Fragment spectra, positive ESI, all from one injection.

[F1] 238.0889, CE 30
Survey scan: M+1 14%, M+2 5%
{productMz:72.0449 abundance:100 label:C3H6NO+ (C9H10OS lost) / productMz:131.0854 abundance:7 label:C10H11+ (C2H5NO2S lost) / productMz:133.0645 abundance:4 / productMz:151.0750 abundance:5 label:C9H11O2+ (C3H5NS lost) / productMz:238.0890 abundance:6 label:C12H16NO2S+ precursor}
Call: Tentative composition C12H16NO2S+. Elutes at 8.6 min.

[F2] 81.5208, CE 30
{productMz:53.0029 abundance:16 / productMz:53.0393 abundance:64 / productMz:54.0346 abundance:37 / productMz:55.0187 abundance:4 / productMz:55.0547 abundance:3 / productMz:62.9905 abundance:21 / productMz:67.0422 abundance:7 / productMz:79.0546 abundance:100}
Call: Unknown. Elutes at 8.7 min.

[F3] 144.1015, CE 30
{productMz:55.0549 abundance:4 / productMz:70.0657 abundance:9 label:C4H8N+ (C3H6O2 lost) / productMz:71.0497 abundance:8 label:C4H7O+ (C3H7NO lost) / productMz:72.0449 abundance:14 label:C3H6NO+ (C4H8O lost) / productMz:79.0183 abundance:15 label:C5H3O+ (C2H11NO lost) / productMz:81.0339 abundance:4 / productMz:84.0447 abundance:3 / productMz:85.0288 abundance:4 / productMz:88.0235 abundance:20 / productMz:97.0287 abundance:3 / productMz:98.0602 abundance:100 label:C5H8NO+ (C2H6O lost) / productMz:98.0966 abundance:11 label:C6H12N+ (CH2O2 lost) / productMz:99.0442 abundance:37 label:C5H7O2+ (C2H7N lost) / productMz:99.0634 abundance:6 / productMz:102.0550 abundance:6 label:C4H8NO2+ (C3H6 lost) / productMz:102.0915 abundance:8 label:C5H12NO+ (C2H2O lost) / productMz:120.0237 abundance:8 / productMz:121.9660 abundance:9 / productMz:125.0233 abundance:4 / productMz:126.0548 abundance:4 / productMz:127.0387 abundance:9 / productMz:144.1016 abundance:21 label:C7H14NO2+ precursor}
Call: Tentative composition C7H14NO2+. This spectrum alone may not be enough to confirm it. The spectrum may be mixed. Elutes at 8.8 min.

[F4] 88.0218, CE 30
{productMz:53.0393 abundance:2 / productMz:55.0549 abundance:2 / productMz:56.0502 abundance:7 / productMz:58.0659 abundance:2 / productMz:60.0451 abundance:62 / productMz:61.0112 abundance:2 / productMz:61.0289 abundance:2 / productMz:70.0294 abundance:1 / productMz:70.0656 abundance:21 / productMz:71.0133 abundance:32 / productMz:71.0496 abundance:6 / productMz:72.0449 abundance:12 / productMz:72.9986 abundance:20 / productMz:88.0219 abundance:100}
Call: By mass alone: 56.0502 C3H6N+. The spectrum may be mixed. Elutes at 8.9 min.

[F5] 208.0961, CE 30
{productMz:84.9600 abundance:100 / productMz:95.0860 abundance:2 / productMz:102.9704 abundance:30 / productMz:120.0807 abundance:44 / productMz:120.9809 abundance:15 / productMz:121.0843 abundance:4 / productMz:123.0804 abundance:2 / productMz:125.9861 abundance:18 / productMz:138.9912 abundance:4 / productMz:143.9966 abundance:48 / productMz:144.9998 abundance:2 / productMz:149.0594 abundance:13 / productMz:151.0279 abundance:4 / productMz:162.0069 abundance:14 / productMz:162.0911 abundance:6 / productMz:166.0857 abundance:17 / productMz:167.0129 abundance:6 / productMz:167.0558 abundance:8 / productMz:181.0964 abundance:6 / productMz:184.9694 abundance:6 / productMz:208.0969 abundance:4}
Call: Tentative composition C11H14NO3+. This spectrum alone may not be enough to confirm it. Some main peaks are unassigned, so the spectrum may be mixed. The spectrum may be mixed. Elutes at 9.0 min.

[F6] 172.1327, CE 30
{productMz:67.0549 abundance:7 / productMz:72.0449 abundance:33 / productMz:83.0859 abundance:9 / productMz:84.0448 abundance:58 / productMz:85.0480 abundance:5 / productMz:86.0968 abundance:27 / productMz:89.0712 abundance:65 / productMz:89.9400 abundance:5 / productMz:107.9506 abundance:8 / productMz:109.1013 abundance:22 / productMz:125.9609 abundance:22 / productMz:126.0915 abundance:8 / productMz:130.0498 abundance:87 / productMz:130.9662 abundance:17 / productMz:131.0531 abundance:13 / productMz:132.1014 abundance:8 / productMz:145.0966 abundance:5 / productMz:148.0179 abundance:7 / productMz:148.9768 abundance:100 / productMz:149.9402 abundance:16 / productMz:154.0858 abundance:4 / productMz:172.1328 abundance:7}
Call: C9H18NO2+; most likely C9H17NO2 as [M+H]+. No structure assigned. Some main peaks are unassigned, so the spectrum may be mixed. The spectrum may be mixed. Elutes at 9.2 min.

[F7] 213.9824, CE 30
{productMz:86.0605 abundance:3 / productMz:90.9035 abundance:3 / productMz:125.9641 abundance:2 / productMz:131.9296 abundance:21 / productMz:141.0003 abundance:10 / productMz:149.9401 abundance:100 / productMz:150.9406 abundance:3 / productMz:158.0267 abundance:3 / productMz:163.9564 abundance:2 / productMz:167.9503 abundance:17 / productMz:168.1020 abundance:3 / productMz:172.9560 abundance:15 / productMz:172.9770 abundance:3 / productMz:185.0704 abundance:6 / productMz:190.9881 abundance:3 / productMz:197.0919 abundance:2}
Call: Likely iron adduct ion: FeC6H9N3Cl+. Elutes at 9.2 min.

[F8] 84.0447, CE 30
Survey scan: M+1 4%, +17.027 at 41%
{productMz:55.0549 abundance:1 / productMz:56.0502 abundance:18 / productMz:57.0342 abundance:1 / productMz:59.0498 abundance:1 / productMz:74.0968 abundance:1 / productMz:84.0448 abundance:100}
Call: Precursor loses CO to 56.0502. By mass alone: 56.0502 C3H6N+. Candidate ion formulas, none certain: C4H6NO+ (66% of fragment height). Elutes at 9.2 min.

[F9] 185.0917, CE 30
{productMz:84.0451 abundance:22 label:C4H6NO+ (C4H7NO2 lost) / productMz:84.9601 abundance:62 / productMz:88.0222 abundance:18 / productMz:98.0603 abundance:61 label:C5H8NO+ (C3H5NO2 lost) / productMz:102.9707 abundance:16 / productMz:107.0610 abundance:18 label:C6H7N2+ (C2H6O3 lost) / productMz:114.0554 abundance:22 label:C5H8NO2+ (C3H5NO lost) / productMz:114.9566 abundance:18 / productMz:115.9645 abundance:18 / productMz:117.9800 abundance:41 / productMz:121.1012 abundance:29 / productMz:126.0550 abundance:43 label:C6H8NO2+ (C2H5NO lost) / productMz:132.9667 abundance:25 / productMz:137.0711 abundance:16 label:C7H9N2O+ (CH4O2 lost) / productMz:139.1120 abundance:17 / productMz:140.0702 abundance:36 label:C7H10NO2+ (CH3NO lost) / productMz:140.1432 abundance:26 / productMz:144.0653 abundance:100 label:C6H10NO3+ (C2H3N lost) / productMz:149.0705 abundance:45 label:C8H9N2O+ (2 H2O lost) / productMz:161.9701 abundance:18 / productMz:167.0813 abundance:56 label:C8H11N2O2+ (H2O lost) / productMz:185.0927 abundance:81 label:C8H13N2O3+ precursor}
Call: Tentative composition C8H13N2O3+. The spectrum may be mixed. Elutes at 9.2 min.

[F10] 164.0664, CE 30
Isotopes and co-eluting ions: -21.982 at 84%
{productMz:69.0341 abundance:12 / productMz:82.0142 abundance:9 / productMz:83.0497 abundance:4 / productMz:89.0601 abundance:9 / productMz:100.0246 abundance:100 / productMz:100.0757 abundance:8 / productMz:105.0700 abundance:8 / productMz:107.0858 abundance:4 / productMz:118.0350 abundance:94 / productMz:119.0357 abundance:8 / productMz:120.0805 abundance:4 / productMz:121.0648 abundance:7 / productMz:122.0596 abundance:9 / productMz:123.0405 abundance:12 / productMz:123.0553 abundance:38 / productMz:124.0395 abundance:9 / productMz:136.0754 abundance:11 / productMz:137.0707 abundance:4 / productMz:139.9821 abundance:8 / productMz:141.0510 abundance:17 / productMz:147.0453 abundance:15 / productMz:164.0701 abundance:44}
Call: By mass alone: 105.0700 C8H9+, 100.0757 C5H10NO+, 89.0601 C4H9O2+. Elutes at 9.2 min.

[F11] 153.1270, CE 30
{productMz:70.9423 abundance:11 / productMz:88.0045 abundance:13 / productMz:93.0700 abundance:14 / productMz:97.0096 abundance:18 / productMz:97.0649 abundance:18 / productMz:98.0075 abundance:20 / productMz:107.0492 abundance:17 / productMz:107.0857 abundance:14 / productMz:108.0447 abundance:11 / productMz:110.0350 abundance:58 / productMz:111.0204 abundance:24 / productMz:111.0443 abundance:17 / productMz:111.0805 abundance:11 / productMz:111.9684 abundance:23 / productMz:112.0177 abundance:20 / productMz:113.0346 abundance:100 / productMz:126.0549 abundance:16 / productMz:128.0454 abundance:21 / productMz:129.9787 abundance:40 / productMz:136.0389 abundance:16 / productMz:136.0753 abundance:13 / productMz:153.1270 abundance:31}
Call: Ion formula C10H17O+; adduct and structure open. The spectrum may be mixed. Elutes at 9.3 min.

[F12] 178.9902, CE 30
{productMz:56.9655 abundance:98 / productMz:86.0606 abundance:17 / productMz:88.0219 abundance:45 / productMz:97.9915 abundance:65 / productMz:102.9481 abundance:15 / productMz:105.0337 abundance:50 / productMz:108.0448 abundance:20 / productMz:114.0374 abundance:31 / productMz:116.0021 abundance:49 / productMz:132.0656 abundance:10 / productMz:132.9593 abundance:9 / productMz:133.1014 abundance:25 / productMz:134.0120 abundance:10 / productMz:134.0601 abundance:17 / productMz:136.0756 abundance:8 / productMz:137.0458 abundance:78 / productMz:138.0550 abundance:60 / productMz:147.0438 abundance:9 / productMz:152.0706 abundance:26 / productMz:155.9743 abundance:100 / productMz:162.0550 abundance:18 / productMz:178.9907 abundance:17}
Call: Unassigned. The spectrum may be mixed. Elutes at 9.3 min.

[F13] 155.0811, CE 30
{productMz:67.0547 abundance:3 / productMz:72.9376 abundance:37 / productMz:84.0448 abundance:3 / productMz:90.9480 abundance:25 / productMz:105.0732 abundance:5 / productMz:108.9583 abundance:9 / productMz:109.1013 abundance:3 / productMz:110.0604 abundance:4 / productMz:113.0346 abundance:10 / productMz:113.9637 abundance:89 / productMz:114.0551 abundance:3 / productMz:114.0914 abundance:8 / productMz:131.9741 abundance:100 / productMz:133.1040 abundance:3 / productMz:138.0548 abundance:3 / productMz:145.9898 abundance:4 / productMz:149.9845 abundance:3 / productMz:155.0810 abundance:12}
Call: Likely inorganic or metal-containing ion. This scan alone may not settle the call. The spectrum may be mixed. Elutes at 9.3 min.

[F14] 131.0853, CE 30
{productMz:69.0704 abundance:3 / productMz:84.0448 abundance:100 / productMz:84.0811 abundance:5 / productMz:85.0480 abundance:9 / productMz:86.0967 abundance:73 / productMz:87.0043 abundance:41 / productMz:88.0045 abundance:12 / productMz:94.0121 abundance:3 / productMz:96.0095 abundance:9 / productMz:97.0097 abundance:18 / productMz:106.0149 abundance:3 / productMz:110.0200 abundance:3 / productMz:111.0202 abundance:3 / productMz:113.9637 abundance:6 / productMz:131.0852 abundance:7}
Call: Unknown. The spectrum may be mixed. Elutes at 9.4 min.

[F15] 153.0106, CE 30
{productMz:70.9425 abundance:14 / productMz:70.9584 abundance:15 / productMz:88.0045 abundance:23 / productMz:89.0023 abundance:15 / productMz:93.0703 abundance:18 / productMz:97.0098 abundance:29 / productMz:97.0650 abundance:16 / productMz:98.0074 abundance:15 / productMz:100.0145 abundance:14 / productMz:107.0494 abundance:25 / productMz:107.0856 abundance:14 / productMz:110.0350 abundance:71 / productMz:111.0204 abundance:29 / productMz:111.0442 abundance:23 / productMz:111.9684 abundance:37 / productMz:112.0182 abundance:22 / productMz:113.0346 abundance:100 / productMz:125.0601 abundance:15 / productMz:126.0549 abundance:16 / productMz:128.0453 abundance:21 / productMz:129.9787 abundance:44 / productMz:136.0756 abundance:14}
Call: Unknown. The spectrum may be mixed. Elutes at 9.5 min.

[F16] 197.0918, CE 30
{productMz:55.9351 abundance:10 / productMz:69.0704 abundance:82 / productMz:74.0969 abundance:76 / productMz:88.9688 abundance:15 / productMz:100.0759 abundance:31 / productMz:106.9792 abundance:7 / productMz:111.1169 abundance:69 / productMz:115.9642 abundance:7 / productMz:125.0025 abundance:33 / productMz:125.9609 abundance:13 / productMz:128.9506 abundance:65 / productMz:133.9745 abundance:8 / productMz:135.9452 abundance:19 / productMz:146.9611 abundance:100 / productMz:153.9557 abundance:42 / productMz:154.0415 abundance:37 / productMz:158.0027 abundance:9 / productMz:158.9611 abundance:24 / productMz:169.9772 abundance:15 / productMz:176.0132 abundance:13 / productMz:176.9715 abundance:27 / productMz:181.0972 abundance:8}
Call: By mass alone: 100.0759 C5H10NO+, 74.0969 C4H12N+, 69.0704 C5H9+. The spectrum may be mixed. Elutes at 9.6 min.

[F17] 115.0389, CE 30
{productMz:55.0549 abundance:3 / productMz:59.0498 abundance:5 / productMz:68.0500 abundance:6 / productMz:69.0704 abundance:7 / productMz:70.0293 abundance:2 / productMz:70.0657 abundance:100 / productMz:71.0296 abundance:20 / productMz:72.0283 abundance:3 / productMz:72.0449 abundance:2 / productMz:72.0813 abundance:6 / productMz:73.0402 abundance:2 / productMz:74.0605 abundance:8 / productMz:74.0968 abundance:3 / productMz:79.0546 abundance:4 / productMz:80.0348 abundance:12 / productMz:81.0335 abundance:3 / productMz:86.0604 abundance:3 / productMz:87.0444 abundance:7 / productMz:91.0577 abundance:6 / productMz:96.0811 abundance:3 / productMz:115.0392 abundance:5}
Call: By mass alone: 87.0444 C4H7O2+. The spectrum may be mixed. Elutes at 9.7 min.

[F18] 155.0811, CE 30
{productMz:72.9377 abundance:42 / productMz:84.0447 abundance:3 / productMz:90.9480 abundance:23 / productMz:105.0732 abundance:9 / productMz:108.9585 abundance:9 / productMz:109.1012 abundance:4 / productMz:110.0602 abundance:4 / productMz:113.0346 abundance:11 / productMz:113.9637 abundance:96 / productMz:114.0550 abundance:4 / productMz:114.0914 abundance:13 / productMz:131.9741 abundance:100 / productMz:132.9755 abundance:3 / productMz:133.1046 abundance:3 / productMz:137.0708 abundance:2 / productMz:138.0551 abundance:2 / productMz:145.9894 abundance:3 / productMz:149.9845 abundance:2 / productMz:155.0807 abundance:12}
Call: Likely inorganic or metal-containing ion. The spectrum may be mixed. Elutes at 9.8 min.

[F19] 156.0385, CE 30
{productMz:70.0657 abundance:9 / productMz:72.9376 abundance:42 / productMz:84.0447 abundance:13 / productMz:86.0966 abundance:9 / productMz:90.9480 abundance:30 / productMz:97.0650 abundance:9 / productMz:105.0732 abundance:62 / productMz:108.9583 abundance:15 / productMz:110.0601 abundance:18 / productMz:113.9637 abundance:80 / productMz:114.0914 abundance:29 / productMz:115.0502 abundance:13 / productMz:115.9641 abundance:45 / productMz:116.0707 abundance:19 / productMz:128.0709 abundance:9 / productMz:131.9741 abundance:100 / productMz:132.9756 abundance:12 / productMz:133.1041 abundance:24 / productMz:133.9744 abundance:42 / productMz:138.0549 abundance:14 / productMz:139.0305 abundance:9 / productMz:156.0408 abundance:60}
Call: No annotation. The spectrum may be mixed. Elutes at 9.9 min.

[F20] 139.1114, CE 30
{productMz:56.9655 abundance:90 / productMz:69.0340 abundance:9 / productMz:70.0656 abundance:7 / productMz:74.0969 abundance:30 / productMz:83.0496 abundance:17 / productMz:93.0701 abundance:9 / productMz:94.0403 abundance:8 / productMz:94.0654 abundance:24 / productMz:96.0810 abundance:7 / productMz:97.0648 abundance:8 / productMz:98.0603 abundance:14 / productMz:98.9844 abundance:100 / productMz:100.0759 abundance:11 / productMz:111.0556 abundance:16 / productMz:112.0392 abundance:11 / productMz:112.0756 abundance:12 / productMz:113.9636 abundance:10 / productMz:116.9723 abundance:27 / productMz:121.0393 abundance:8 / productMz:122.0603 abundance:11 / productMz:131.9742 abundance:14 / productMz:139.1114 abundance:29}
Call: C9H15O+; most likely C9H14O as [M+H]+. No structure assigned. Some main peaks are unassigned, so the spectrum may be mixed. The spectrum may be mixed. Elutes at 10.1 min.

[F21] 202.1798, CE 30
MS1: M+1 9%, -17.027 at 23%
{productMz:69.0705 abundance:5 label:C5H9+ (C6H15NO2 lost) / productMz:72.0450 abundance:34 label:C3H6NO+ (C8H18O lost) / productMz:86.0970 abundance:4 / productMz:97.1013 abundance:4 / productMz:102.0919 abundance:4 label:C5H12NO+ (C6H12O lost) / productMz:114.0915 abundance:15 label:C6H12NO+ (C5H12O lost) / productMz:128.1072 abundance:3 / productMz:146.9612 abundance:4 / productMz:155.0450 abundance:5 / productMz:155.9744 abundance:3 / productMz:156.0387 abundance:100 / productMz:156.0655 abundance:4 / productMz:156.1022 abundance:10 / productMz:156.9752 abundance:4 / productMz:157.0425 abundance:4 / productMz:162.0547 abundance:3 / productMz:174.0769 abundance:4 / productMz:178.9578 abundance:4 / productMz:184.0967 abundance:5 / productMz:184.1334 abundance:4 / productMz:184.1695 abundance:56 label:C11H22NO+ (H2O lost) / productMz:202.1797 abundance:53 label:C11H24NO2+ precursor}
Call: Ion formula C11H24NO2+; adduct and structure open. Elutes at 10.1 min.
Structure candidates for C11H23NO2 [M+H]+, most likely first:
  11-aminoundecanoicacid, NCCCCCCCCCCC(=O)O (0.21)
  3-hydroxyundecanamide, CCCCCCCCC(O)CC(N)=O (0.11)
  CCCCCC(O)CC(=O)NCCC (in silico) (0.03)
  not listed (0.65)

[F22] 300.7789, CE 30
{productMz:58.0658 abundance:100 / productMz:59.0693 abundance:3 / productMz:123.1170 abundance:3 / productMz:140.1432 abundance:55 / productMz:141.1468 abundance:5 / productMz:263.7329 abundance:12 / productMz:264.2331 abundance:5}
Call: By mass alone: 58.0658 C3H8N+. The spectrum may be mixed. Elutes at 10.1 min.

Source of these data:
Species: Mus musculus
Mass spectrometer: Thermo Q Exactive Orbitrap
Time: day 21 after surgery
Strain: C57BL/6
Method: positive mode
Material: kidney
Treatment: unilateral ischemia-reperfusion (UIR)
Run details: chromatography: Reversed phase; ACQUITY UPLC® HSS T3 column
Project: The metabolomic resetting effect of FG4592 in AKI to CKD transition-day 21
